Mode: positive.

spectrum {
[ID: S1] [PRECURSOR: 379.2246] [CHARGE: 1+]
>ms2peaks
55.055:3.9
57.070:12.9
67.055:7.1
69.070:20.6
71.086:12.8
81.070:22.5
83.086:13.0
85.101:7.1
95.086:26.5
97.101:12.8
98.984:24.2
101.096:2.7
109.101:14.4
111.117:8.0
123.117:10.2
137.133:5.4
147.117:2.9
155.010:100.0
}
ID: Ion formula probably C23H32NaO3+. Another ion of the same compound would help confirm this. tR 6.2 min.
Annotated peaks: 137.133 = C10H17+ | 123.117 = C9H15+ | 111.117 = C8H15+ | 109.101 = C8H13+ | 97.101 = C7H13+ | 95.086 = C7H11+ | 85.101 = C6H13+ | 83.086 = C6H11+ | 81.070 = C6H9+ | 71.086 = C5H11+ | 69.070 = C5H9+ | 67.055 = C5H7+ | 57.070 = C4H9+

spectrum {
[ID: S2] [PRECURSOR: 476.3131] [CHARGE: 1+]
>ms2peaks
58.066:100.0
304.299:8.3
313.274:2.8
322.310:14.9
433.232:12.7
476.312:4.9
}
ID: Ion formula probably C24H47NO6P+. Another ion of the same compound would help confirm this. tR 6.3 min.
Annotated peaks: 476.312 = C24H47NO6P+ precursor | 322.310 = C21H40NO+ (C3H7O5P lost) | 304.299 = C21H38N+ (C3H9O6P lost) | 58.066 = C3H8N+

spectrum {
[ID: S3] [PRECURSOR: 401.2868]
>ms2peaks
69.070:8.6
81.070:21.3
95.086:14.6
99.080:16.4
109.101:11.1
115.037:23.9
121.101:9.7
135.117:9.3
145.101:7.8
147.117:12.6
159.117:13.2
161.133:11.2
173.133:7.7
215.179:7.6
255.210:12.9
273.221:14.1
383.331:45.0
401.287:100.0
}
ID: Ion C20H42NaO6+, likely [M+Na]+ of C20H42O6; structure open. This scan alone may not settle the call. tR 6.1 min.
Annotated peaks: 401.287 = C20H42NaO6+ precursor | 273.221 = C19H29O+ (CH13NaO5 lost) | 215.179 = C16H23+ (C4H19NaO6 lost) | 173.133 = C13H17+ | 161.133 = C12H17+ | 159.117 = C12H15+ | 147.117 = C11H15+ | 145.101 = C11H13+ | 115.037 = C3H8NaO3+ | 109.101 = C8H13+ | 99.080 = C6H11O+ | 95.086 = C7H11+ | 81.070 = C6H9+ | 69.070 = C5H9+

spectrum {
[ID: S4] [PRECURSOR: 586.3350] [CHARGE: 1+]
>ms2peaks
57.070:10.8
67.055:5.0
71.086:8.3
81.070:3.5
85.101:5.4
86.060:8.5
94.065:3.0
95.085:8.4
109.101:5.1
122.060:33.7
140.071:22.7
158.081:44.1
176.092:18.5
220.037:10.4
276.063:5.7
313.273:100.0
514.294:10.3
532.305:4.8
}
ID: Ion C26H53NO11P+, likely [M+H]+ of C26H52NO11P; structure open. tR 6.1 min.
Annotated peaks: 532.305 = C26H47NO8P+ (3 H2O lost) | 514.294 = C26H45NO7P+ (H8O4 lost) | 313.273 = C19H37O3+ | 276.063 = C10H15NO6P+ | 220.037 = C7H11NO5P+ | 176.092 = C7H14NO4+ | 158.081 = C7H12NO3+ | 140.071 = C7H10NO2+ | 122.060 = C7H8NO+ | 109.101 = C8H13+ | 95.085 = C7H11+ | 86.060 = C4H8NO+ | 85.101 = C6H13+ | 71.086 = C5H11+ | 67.055 = C5H7+ | 57.070 = C4H9+

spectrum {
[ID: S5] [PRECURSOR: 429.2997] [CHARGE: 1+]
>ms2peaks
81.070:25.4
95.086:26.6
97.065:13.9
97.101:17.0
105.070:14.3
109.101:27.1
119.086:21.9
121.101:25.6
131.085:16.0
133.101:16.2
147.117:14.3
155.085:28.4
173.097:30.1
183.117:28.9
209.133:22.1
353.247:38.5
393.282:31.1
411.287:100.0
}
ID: The ion is C27H41O4+. Class: Steroids and steroid derivatives. tR 6.2 min.
Annotated peaks: 353.247 = C24H33O2+ (C3H8O2 lost) | 209.133 = C16H17+ | 183.117 = C14H15+ | 173.097 = C12H13O+ | 155.085 = C12H11+ | 147.117 = C11H15+ | 131.085 = C10H11+ | 119.086 = C9H11+ | 109.101 = C8H13+ | 105.070 = C8H9+ | 97.101 = C7H13+ | 97.065 = C6H9O+ | 95.086 = C7H11+ | 81.070 = C6H9+

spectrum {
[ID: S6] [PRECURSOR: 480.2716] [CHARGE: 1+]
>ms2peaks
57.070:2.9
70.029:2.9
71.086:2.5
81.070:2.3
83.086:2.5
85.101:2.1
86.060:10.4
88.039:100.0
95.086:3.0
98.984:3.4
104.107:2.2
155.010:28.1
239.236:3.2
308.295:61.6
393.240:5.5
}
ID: Ion formula probably C22H43NO8P+. tR 6.1 min.
Annotated peaks: 393.240 = C19H38O6P+ (C3H5NO2 lost) | 308.295 = C20H38NO+ (C2H5O7P lost) | 155.010 = C3H8O5P+ | 88.039 = C3H6NO2+ | 86.060 = C4H8NO+

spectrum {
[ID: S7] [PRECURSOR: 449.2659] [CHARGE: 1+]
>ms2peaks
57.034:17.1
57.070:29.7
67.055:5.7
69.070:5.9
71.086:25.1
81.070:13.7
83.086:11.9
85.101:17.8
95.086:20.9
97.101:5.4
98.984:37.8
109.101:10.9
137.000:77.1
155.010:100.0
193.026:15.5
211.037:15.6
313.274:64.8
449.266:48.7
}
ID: Fragments with one fitting formula: 109.101 C8H13+, 97.101 C7H13+, 95.086 C7H11+, 85.101 C6H13+, 83.086 C6H11+, 81.070 C6H9+, 71.086 C5H11+, 69.070 C5H9+, 67.055 C5H7+. Ranked ion formulas (unconfirmed): C22H42O7P+ (score 0.26, explains 89%). tR 6.3 min.

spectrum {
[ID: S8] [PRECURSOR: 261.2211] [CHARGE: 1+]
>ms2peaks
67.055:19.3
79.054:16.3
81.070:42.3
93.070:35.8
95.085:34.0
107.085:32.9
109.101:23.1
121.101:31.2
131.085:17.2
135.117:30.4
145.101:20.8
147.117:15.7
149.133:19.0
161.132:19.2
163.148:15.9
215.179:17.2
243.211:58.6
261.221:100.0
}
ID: Tentatively the lipid FA 18:3 (C18H30O2, [M+H-H2O]+). tR 6.1 min.
Annotated peaks: 261.221 = C18H29O+ precursor | 243.211 = C18H27+ (H2O lost) | 215.179 = C16H23+ (C2H6O lost) | 163.148 = C12H19+ (C6H10O lost) | 161.132 = C12H17+ (C6H12O lost) | 149.133 = C11H17+ (C7H12O lost) | 147.117 = C11H15+ (C7H14O lost) | 145.101 = C11H13+ (C7H16O lost) | 131.085 = C10H11+ (C8H18O lost) | 109.101 = C8H13+ (C10H16O lost) | 107.085 = C8H11+ (C10H18O lost) | 95.085 = C7H11+ (C11H18O lost) | 93.070 = C7H9+ (C11H20O lost) | 81.070 = C6H9+ (C12H20O lost) | 79.054 = C6H7+ (C12H22O lost) | 67.055 = C5H7+ (C13H22O lost)

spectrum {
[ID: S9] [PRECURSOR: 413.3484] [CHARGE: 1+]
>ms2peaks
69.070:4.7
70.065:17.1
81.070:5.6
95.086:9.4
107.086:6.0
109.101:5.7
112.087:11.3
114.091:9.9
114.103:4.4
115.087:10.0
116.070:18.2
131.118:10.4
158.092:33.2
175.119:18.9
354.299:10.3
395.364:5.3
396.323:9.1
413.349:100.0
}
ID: [M+H]+ of C22H44N4O3; probably C16:0 N-Acyl Arginine, CCCCCCCCCCCCCCCC(=O)NC(CCCN=C(N)N)C(=O)O or a near isomer. tR 6.2 min.
Annotated peaks: 413.349 = C22H45N4O3+ precursor | 396.323 = C22H42N3O3+ (NH3 lost) | 175.119 = C6H15N4O2+ | 158.092 = C6H12N3O2+ | 131.118 = C6H15N2O+ | 116.070 = C5H10NO2+ | 115.087 = C5H11N2O+ | 114.103 = C5H12N3+ | 114.091 = C6H12NO+ | 112.087 = C5H10N3+ | 109.101 = C8H13+ | 107.086 = C8H11+ | 95.086 = C7H11+ | 81.070 = C6H9+ | 70.065 = C4H8N+ | 69.070 = C5H9+
Ranked candidates for C22H44N4O3 [M+H]+: C16:0 N-Acyl Arginine, CCCCCCCCCCCCCCCC(=O)NC(CCCN=C(N)N)C(=O)O (0.76) | none of these (0.24)

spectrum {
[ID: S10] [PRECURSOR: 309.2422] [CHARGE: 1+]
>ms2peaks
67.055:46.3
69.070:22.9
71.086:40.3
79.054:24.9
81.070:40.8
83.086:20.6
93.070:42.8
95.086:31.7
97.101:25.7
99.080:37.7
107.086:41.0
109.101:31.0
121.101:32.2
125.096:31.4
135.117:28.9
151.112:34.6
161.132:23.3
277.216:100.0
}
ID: Tentatively the lipid FA 18:3;O methyl ester (C19H32O3, [M+H]+). tR 6.4 min.
Annotated peaks: 277.216 = C18H29O2+ (CH4O lost) | 161.132 = C12H17+ (C7H16O3 lost) | 151.112 = C10H15O+ (C9H18O2 lost) | 125.096 = C8H13O+ (C11H20O2 lost) | 109.101 = C8H13+ | 107.086 = C8H11+ | 99.080 = C6H11O+ | 97.101 = C7H13+ | 95.086 = C7H11+ | 93.070 = C7H9+ | 83.086 = C6H11+ | 81.070 = C6H9+ | 79.054 = C6H7+ | 71.086 = C5H11+ | 69.070 = C5H9+ | 67.055 = C5H7+

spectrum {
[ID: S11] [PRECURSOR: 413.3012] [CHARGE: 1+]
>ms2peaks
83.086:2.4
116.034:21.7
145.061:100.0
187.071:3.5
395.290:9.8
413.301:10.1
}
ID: Ion C22H41N2O5+, likely [M+H]+ of C22H40N2O5; structure open. This scan alone may not settle the call. tR 6.3 min.
Annotated peaks: 413.301 = C22H41N2O5+ precursor | 395.290 = C22H39N2O4+ (H2O lost) | 145.061 = C5H9N2O3+ | 116.034 = C4H6NO3+

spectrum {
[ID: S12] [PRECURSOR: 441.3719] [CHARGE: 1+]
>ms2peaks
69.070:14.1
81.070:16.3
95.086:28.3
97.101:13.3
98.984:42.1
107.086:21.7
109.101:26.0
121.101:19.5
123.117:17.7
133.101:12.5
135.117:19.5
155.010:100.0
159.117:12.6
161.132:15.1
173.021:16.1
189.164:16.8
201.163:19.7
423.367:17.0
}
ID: The ion is C30H49O2+. Class: Prenol lipids. tR 6.1 min.
Annotated peaks: 201.163 = C15H21+ | 189.164 = C14H21+ | 161.132 = C12H17+ | 159.117 = C12H15+ | 123.117 = C9H15+ | 109.101 = C8H13+ | 107.086 = C8H11+ | 97.101 = C7H13+ | 95.086 = C7H11+ | 81.070 = C6H9+ | 69.070 = C5H9+

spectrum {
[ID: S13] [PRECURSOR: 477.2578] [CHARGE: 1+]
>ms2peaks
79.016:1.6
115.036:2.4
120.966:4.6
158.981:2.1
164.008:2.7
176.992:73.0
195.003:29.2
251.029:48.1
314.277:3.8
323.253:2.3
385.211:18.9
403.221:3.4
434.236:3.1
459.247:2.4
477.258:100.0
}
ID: Tentatively the lipid LPG O-15:1 (C21H43O8P, [M+Na]+). tR 6.1 min.
Annotated peaks: 477.258 = C21H43NaO8P+ precursor | 403.221 = C18H37NaO6P+ (C3H6O2 lost) | 385.211 = C18H35NaO5P+ (C3H8O3 lost) | 251.029 = C6H13NaO7P+ | 195.003 = C3H9NaO6P+ | 176.992 = C3H7NaO5P+

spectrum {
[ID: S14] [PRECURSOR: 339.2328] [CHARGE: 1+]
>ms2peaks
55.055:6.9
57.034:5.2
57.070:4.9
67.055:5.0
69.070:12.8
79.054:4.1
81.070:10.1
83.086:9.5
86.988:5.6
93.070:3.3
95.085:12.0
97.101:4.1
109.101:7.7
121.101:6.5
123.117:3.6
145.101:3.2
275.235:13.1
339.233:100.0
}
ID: Ion formula probably C23H31O2+. This scan alone may not settle the call. tR 6.3 min.
Annotated peaks: 339.233 = C23H31O2+ precursor | 145.101 = C11H13+ (C12H18O2 lost) | 123.117 = C9H15+ | 109.101 = C8H13+ | 97.101 = C7H13+ | 95.085 = C7H11+ | 93.070 = C7H9+ | 83.086 = C6H11+ | 81.070 = C6H9+ | 79.054 = C6H7+ | 69.070 = C5H9+ | 67.055 = C5H7+ | 57.070 = C4H9+ | 57.034 = C3H5O+ | 55.055 = C4H7+
Ranked candidates for C23H30O2 [M+H]+: CC(=O)C1C(C)CC2C3C=C(C)C4=CC(=O)C=CC4(C)C3CCC21C (0.16) | CC1=CC2C(CCC3(C)C2CCC(=O)C3(C)C)C2(C)C=CC(=O)C=C12 (0.03) | none of these (0.81)

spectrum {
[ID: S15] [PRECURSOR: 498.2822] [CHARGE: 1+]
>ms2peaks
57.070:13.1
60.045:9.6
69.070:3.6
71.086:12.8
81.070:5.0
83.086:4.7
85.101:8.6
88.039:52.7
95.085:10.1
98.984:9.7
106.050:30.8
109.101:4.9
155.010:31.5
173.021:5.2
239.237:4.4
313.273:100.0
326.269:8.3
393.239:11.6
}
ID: Tentatively the lipid LPS 16:0 (C22H44NO9P, [M+H]+). tR 6.1 min.
Annotated peaks: 393.239 = C19H38O6P+ (C3H7NO3 lost) | 326.269 = C19H36NO3+ (C3H9O6P lost) | 313.273 = C19H37O3+ (C3H8NO6P lost) | 239.237 = C16H31O+ | 173.021 = C3H10O6P+ | 155.010 = C3H8O5P+ | 109.101 = C8H13+ | 106.050 = C3H8NO3+ | 98.984 = H4O4P+ | 95.085 = C7H11+ | 88.039 = C3H6NO2+ | 85.101 = C6H13+ | 83.086 = C6H11+ | 81.070 = C6H9+ | 71.086 = C5H11+ | 60.045 = C2H6NO+ | 57.070 = C4H9+

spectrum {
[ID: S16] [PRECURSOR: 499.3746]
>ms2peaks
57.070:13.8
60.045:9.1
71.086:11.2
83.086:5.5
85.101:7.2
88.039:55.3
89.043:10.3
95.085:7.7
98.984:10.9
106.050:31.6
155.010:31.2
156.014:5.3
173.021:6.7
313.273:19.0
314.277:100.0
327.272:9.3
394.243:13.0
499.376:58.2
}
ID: Fragments with one fitting formula: 106.050 C3H8NO3+, 95.085 C7H11+, 88.039 C3H6NO2+, 85.101 C6H13+, 83.086 C6H11+, 71.086 C5H11+, 60.045 C2H6NO+, 57.070 C4H9+. tR 6.1 min.

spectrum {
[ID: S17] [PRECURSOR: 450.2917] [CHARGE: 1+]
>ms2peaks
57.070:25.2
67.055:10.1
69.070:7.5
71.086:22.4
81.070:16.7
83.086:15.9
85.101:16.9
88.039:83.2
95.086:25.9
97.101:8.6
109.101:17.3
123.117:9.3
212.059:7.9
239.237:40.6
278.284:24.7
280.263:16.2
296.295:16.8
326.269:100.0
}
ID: Fragments with one fitting formula: 123.117 C9H15+, 109.101 C8H13+, 97.101 C7H13+, 95.086 C7H11+, 88.039 C3H6NO2+, 85.101 C6H13+, 83.086 C6H11+, 81.070 C6H9+, 71.086 C5H11+, 69.070 C5H9+, 67.055 C5H7+, 57.070 C4H9+. tR 6.3 min.

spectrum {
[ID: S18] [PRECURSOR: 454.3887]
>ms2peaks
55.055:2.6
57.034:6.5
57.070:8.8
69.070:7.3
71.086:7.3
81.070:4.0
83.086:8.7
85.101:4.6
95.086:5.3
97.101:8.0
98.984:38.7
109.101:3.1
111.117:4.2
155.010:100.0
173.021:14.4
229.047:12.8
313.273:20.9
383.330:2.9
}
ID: The ion is C27H52NO4+. This scan alone may not settle the call. Much of the strong signal is not assigned to this ion. tR 6.1 min.

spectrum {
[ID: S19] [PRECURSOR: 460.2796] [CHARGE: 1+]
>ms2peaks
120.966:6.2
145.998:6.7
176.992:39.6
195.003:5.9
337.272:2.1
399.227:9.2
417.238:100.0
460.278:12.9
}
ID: Tentatively the lipid LPE O-16:1 (C21H44NO6P, [M+Na]+). tR 6.4 min.
Annotated peaks: 460.278 = C21H44NNaO6P+ precursor | 417.238 = C19H39NaO6P+ (C2H5N lost) | 399.227 = C19H37NaO5P+ (C2H7NO lost) | 195.003 = C3H9NaO6P+ | 176.992 = C3H7NaO5P+ | 145.998 = C2H6NNaO3P+

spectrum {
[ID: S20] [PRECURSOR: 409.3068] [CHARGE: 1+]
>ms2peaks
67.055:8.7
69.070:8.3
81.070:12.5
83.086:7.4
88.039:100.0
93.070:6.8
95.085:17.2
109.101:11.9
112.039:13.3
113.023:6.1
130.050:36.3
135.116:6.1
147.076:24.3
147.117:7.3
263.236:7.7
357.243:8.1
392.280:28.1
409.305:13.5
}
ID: Probably FA 19:2 amide of asparagine, C23H40N2O4, as [M+H]+. tR 6.4 min.
Annotated peaks: 409.305 = C23H41N2O4+ precursor | 392.280 = C23H38NO4+ (NH3 lost) | 263.236 = C18H31O+ (C5H10N2O3 lost) | 147.117 = C11H15+ | 147.076 = C5H11N2O3+ | 130.050 = C5H8NO3+ | 113.023 = C5H5O3+ | 112.039 = C5H6NO2+ | 109.101 = C8H13+ | 95.085 = C7H11+ | 93.070 = C7H9+ | 88.039 = C3H6NO2+ | 83.086 = C6H11+ | 81.070 = C6H9+ | 69.070 = C5H9+ | 67.055 = C5H7+

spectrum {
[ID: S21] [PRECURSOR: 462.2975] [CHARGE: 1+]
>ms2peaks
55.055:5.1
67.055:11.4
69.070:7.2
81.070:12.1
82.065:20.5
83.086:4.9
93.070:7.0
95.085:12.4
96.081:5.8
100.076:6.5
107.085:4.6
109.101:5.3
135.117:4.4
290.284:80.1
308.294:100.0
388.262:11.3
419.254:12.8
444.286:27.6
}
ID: Probably LPE O-18:3, C23H44NO6P, as [M+H]+. tR 6.2 min.
Annotated peaks: 444.286 = C23H43NO5P+ (H2O lost) | 388.262 = C20H39NO4P+ (C3H6O2 lost) | 308.294 = C20H38NO+ (C3H7O5P lost) | 290.284 = C20H36N+ (C3H9O6P lost) | 109.101 = C8H13+ | 107.085 = C8H11+ | 100.076 = C5H10NO+ | 96.081 = C6H10N+ | 95.085 = C7H11+ | 93.070 = C7H9+ | 83.086 = C6H11+ | 82.065 = C5H8N+ | 81.070 = C6H9+ | 69.070 = C5H9+ | 67.055 = C5H7+ | 55.055 = C4H7+

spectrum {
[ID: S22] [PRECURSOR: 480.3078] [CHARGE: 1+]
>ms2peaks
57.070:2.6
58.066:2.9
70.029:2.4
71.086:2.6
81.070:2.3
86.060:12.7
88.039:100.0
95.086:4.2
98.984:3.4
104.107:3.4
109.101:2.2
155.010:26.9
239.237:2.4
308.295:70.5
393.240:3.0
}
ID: Ion C23H47NO7P+, likely [M+H]+ of C23H46NO7P; structure open. tR 6.1 min.
Annotated peaks: 308.295 = C20H38NO+ (C3H9O6P lost) | 155.010 = C3H8O5P+ | 95.086 = C7H11+ | 88.039 = C3H6NO2+ | 86.060 = C4H8NO+
Ranked candidates for C23H46NO7P [M+H]+: GP-NAE 18:1, CCCCCCCCC=CCCCCCCCC(=O)NCCOP(=O)(O)OCC(O)CO (0.18) | CCCCCCCCC=CCCCCCCCCOCCOP(=O)(O)OCC(N)C(=O)O (0.05) | none of these (0.77)

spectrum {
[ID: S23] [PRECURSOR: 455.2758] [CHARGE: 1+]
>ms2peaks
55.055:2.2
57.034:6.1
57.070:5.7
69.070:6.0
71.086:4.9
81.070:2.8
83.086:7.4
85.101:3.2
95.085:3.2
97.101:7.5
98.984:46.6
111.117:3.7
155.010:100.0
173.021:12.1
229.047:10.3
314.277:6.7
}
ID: Tentatively the lipid LPG O-15:1 (C21H43O8P, [M+H]+). tR 6.1 min.
Annotated peaks: 229.047 = C6H14O7P+ | 173.021 = C3H10O6P+ | 155.010 = C3H8O5P+ | 98.984 = H4O4P+ | 97.101 = C7H13+ | 83.086 = C6H11+ | 71.086 = C5H11+ | 69.070 = C5H9+ | 57.070 = C4H9+ | 57.034 = C3H5O+

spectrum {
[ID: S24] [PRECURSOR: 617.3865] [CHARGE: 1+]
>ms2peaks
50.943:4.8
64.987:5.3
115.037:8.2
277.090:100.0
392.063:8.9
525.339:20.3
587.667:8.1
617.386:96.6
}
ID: Ion formula probably C30H58NaO11+. tR 6.3 min.
Annotated peaks: 617.386 = C30H58NaO11+ precursor | 525.339 = C27H50NaO8+ (C3H8O3 lost) | 277.090 = C9H18NaO8+ | 115.037 = C3H8NaO3+ | 64.987 = HO4+

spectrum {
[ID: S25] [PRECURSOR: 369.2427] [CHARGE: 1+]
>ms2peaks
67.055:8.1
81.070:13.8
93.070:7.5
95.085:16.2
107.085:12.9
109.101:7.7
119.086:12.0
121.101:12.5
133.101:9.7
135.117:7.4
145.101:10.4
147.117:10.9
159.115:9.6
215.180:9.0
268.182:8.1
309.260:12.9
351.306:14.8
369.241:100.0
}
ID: Ion formula probably C24H33O3+. tR 6.1 min.
Annotated peaks: 369.241 = C24H33O3+ precursor | 268.182 = C19H24O+• | 215.180 = C16H23+ (C8H10O3 lost) | 147.117 = C11H15+ | 145.101 = C11H13+ | 119.086 = C9H11+ | 109.101 = C8H13+ | 107.085 = C8H11+ | 95.085 = C7H11+ | 93.070 = C7H9+ | 81.070 = C6H9+ | 67.055 = C5H7+

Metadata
Source given for the study: environmental samples
Mass spectrometer: Q Exactive
This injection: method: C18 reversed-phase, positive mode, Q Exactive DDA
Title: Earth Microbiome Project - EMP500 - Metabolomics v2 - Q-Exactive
